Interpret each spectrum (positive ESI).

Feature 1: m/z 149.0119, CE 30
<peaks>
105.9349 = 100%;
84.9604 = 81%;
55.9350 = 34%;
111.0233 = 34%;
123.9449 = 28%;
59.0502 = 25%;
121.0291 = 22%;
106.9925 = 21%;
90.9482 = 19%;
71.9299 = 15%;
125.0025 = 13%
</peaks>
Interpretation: Likely inorganic or metal-containing ion. Confidence 0.80. Elutes at 6.7 min.

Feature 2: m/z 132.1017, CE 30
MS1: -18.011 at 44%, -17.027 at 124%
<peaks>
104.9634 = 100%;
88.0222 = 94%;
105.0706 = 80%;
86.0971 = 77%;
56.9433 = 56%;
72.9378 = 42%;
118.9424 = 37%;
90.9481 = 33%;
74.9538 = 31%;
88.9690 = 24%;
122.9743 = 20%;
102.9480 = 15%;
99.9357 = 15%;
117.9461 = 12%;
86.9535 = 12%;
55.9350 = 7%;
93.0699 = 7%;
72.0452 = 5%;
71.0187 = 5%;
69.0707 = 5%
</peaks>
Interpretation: The ion is C6H14NO2+. Much of the strong signal is not assigned to this ion. Elutes at 6.7 min.

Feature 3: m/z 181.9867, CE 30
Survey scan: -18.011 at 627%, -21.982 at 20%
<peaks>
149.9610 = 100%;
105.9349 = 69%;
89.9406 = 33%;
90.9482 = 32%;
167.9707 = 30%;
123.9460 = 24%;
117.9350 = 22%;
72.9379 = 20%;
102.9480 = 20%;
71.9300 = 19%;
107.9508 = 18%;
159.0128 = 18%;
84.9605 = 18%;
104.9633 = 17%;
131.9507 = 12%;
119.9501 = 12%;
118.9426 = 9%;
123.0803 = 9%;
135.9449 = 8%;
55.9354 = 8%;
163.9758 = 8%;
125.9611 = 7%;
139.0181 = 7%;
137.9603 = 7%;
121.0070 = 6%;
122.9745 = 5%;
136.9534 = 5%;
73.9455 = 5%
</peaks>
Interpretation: Likely inorganic or metal-containing ion. Confidence 0.80. Elutes at 6.8 min.

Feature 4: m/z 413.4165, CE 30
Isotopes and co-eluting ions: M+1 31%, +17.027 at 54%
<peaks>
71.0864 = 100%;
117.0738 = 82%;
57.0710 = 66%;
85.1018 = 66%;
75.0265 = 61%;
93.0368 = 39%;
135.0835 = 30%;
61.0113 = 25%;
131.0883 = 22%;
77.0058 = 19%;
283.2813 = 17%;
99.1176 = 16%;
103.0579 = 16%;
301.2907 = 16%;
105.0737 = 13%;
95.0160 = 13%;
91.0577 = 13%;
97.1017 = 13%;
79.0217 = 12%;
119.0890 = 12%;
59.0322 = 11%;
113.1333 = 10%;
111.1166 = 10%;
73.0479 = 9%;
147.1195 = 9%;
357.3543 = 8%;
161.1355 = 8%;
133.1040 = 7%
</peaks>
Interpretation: Small ions: 113.1333 C8H17+, 99.1176 C7H15+, 97.1017 C7H13+, 85.1018 C6H13+, 71.0864 C5H11+. No formula scored well. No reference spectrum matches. Elutes at 6.8 min.

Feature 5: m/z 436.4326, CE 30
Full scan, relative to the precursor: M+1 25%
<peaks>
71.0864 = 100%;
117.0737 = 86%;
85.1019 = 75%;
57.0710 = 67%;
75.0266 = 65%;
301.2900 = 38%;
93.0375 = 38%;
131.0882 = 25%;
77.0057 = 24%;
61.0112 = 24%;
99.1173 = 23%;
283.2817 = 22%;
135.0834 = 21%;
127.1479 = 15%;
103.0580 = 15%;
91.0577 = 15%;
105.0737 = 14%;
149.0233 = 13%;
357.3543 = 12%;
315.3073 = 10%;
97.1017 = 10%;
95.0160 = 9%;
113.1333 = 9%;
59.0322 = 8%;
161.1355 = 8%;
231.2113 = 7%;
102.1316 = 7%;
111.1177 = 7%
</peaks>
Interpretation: Small ions: 113.1333 C8H17+, 111.1177 C8H15+, 99.1173 C7H15+, 97.1017 C7H13+, 85.1019 C6H13+, 71.0864 C5H11+. No formula scored well. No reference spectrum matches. Elutes at 6.8 min.

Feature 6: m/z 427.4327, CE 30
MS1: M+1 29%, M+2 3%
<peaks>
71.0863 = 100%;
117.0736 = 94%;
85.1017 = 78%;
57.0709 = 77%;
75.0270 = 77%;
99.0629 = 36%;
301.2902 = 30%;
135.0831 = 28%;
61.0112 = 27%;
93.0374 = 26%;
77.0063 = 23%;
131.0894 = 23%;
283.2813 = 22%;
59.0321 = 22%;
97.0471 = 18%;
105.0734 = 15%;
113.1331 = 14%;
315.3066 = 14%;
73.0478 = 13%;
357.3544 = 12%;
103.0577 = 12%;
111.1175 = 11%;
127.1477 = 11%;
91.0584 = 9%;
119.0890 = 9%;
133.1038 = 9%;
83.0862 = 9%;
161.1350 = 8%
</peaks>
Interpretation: Small ions: 113.1331 C8H17+, 111.1175 C8H15+, 85.1017 C6H13+, 83.0862 C6H11+, 71.0863 C5H11+. No formula scored well. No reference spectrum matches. Elutes at 6.8 min.

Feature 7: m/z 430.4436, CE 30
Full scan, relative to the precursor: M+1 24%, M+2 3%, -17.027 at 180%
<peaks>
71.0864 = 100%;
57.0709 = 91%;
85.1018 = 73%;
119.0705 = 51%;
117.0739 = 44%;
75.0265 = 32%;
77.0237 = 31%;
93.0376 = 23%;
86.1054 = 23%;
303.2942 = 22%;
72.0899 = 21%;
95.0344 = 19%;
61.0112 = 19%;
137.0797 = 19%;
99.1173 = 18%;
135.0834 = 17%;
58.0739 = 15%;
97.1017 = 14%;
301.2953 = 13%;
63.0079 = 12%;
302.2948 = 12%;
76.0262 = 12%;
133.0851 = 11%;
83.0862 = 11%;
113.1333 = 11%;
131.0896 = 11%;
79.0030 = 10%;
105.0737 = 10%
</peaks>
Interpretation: Small ions: 119.0705 C5H11O3+, 113.1333 C8H17+, 99.1173 C7H15+, 97.1017 C7H13+, 85.1018 C6H13+, 83.0862 C6H11+, 77.0237 C2H5O3+, 71.0864 C5H11+. No formula scored well. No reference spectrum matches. Elutes at 6.8 min.

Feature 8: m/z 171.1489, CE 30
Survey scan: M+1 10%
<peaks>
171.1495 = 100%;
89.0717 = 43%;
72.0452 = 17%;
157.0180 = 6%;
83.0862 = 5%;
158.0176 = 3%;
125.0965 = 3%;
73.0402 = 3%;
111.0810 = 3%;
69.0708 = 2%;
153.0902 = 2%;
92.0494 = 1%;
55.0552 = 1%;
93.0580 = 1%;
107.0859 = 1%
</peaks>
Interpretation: Tentatively 3-Cyclohexyl-1,1-dimethylurea, CN(C)C(=O)NC1CCCCC1 (C9H18N2O, [M+H]+). Confidence 0.64. Elutes at 6.8 min.
Chance of each structure for C9H18N2O [M+H]+: 3-Cyclohexyl-1,1-dimethylurea, CN(C)C(=O)NC1CCCCC1 0.64 | none of these 0.36
Fragment ions: m/z 171.1495 C9H19N2O+ precursor | m/z 125.0965 C8H13O+ (CH6N2 lost) | m/z 111.0810 C7H11O+ (C2H8N2 lost) | m/z 89.0717 C3H9N2O+ (C6H10 lost) | m/z 83.0862 C6H11+ (C3H8N2O lost) | m/z 73.0402 C2H5N2O+ (C7H14 lost) | m/z 72.0452 C3H6NO+ (C6H13N lost) | m/z 69.0708 C5H9+ (C4H10N2O lost)

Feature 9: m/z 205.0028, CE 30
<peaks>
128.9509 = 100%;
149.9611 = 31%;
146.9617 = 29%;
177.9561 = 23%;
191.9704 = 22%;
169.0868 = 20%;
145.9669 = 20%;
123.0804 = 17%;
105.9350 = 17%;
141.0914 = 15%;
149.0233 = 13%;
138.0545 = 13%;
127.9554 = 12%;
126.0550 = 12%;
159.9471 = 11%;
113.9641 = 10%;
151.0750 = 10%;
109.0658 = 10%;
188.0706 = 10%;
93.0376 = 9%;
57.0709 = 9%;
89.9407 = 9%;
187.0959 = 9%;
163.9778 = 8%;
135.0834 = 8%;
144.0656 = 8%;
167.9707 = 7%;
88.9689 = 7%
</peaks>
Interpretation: Likely inorganic or metal-containing ion. Confidence 0.80. Elutes at 6.8 min.

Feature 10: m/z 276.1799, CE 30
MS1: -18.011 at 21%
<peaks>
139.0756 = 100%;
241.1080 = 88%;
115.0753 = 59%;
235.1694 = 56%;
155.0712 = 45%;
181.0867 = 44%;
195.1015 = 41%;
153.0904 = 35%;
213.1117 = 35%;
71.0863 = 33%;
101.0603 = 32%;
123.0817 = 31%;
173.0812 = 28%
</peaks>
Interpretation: Best ion formula, uncertain: C13H26NO5+. Confidence 0.51. Elutes at 6.8 min.
Fragment ions: m/z 195.1015 C11H15O3+ (C2H11NO2 lost) | m/z 181.0867 C10H13O3+ (C3H13NO2 lost) | m/z 173.0812 C8H13O4+ (C5H13NO lost) | m/z 139.0756 C8H11O2+ (C5H15NO3 lost) | m/z 123.0817 C8H11O+ (C5H15NO4 lost) | m/z 115.0753 C6H11O2+ (C7H15NO3 lost) | m/z 101.0603 C5H9O2+ (C8H17NO3 lost) | m/z 71.0863 C5H11+

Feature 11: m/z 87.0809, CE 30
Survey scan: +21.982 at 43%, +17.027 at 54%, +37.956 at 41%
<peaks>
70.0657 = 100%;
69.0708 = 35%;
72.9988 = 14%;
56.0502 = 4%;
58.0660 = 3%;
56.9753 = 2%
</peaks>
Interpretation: Losses from the precursor: H2O to 69.0708. No formula scored well. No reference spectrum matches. Elutes at 6.8 min.

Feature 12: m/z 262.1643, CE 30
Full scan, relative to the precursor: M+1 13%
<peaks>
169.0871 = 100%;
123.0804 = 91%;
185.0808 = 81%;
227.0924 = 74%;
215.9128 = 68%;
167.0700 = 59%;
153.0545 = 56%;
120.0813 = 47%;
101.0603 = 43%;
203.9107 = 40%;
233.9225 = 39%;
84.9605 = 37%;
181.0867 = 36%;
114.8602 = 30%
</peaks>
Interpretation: Best ion formula, uncertain: C12H24NO5+. Confidence 0.69. Elutes at 6.8 min.
Fragment ions: m/z 185.0808 C9H13O4+ (C3H11NO lost) | m/z 181.0867 C10H13O3+ (C2H11NO2 lost) | m/z 169.0871 C9H13O3+ (C3H11NO2 lost) | m/z 167.0700 C9H11O3+ (C3H13NO2 lost) | m/z 123.0804 C8H11O+ (C4H13NO4 lost) | m/z 101.0603 C5H9O2+ (C7H15NO3 lost)

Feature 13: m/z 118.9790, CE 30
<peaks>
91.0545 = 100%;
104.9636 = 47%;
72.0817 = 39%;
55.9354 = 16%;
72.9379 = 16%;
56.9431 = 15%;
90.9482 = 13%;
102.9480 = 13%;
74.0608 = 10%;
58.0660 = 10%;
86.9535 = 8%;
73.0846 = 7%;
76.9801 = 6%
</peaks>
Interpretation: Likely inorganic or metal-containing ion. This scan alone may not settle the call. Confidence 0.78. Elutes at 6.8 min.

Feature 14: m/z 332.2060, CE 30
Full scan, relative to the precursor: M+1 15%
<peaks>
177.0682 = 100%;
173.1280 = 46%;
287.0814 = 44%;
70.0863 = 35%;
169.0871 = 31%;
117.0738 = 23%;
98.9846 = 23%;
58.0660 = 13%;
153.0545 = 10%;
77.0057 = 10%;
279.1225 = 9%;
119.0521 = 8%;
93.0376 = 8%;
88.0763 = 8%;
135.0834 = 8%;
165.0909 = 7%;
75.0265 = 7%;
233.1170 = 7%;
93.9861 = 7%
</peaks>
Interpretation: Small ions: 169.0871 C9H13O3+, 88.0763 C4H10NO+. No formula scored well. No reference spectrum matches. Elutes at 6.9 min.

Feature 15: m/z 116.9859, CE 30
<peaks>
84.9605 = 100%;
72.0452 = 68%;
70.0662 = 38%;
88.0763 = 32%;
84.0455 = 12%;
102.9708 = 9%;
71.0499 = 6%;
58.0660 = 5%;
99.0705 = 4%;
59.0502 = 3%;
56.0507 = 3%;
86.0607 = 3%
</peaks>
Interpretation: Losses from the precursor: CH4O to 84.9605. No formula scored well. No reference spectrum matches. Elutes at 6.9 min.

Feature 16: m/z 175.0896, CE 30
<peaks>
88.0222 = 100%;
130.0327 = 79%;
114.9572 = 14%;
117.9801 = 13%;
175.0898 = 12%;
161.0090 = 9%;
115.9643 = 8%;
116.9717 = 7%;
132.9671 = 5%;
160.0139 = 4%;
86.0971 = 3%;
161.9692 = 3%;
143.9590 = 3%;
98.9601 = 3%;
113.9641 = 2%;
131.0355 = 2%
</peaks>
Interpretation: Ion C7H15N2OS+, likely [M+H]+ of C7H14N2OS; structure open. Confidence 0.89. Elutes at 6.9 min.
Chance of each structure for C7H14N2OS [M+H]+: N,N-dimethylmorpholine-4-carbothioamide, CN(C)C(=S)N1CCOCC1 0.37 | none of these 0.63
Fragment ions: m/z 175.0898 C7H15N2OS+ precursor | m/z 130.0327 C5H8NOS+ (C2H7N lost) | m/z 88.0222 C3H6NS+ (C4H9NO lost)

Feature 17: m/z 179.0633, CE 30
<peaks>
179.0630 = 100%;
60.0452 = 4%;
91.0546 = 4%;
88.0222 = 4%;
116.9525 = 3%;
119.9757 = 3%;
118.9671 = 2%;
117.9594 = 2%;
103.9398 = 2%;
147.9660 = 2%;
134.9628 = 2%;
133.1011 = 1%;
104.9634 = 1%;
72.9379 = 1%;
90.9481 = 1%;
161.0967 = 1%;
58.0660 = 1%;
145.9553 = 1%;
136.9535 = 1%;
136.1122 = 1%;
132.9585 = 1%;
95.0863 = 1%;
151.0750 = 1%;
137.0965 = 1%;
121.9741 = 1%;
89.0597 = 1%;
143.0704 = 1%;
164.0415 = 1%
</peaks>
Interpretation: Likely inorganic or metal-containing ion. This scan alone may not settle the call. Confidence 0.78. Elutes at 6.9 min.

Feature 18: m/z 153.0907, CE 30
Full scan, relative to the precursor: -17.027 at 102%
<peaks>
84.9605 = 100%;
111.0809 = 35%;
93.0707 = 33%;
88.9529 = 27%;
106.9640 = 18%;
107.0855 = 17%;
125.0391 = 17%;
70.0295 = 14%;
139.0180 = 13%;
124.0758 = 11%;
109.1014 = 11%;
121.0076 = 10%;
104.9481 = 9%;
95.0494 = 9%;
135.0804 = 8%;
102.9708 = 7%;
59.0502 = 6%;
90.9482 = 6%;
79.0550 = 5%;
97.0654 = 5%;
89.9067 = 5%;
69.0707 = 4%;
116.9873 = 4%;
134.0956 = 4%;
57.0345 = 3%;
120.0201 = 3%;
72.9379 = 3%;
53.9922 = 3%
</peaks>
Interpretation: Ion C9H13O2+, likely [M+H]+ of C9H12O2; structure open. Much of the strong signal is not assigned to this ion. Elutes at 6.9 min.

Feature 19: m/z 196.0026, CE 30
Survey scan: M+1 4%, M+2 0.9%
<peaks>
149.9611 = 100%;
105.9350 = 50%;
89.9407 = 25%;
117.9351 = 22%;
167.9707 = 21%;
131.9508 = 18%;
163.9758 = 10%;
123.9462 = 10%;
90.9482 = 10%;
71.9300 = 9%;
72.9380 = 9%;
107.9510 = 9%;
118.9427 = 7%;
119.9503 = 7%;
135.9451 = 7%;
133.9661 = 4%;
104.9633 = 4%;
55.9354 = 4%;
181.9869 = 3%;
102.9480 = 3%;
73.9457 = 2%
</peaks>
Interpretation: Likely inorganic or metal-containing ion. Confidence 0.80. Elutes at 6.9 min.

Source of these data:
Organism or sample type: Homo sapiens
Mass spectrometer: Agilent 6545 QTOF
Preparation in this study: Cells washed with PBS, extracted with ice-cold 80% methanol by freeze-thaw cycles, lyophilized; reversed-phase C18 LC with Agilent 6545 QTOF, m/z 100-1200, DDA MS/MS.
Sample: material: breast cancer cells; genotype: KDM2B knockdown (shKDM2B); strain: MDA-MB-231; extract: 80% methanol; chromatography: Reversed phase; Agilent InfityLab Poroshell 120 SB-C18 (100 x 2.1mm, 2.7um)
Title: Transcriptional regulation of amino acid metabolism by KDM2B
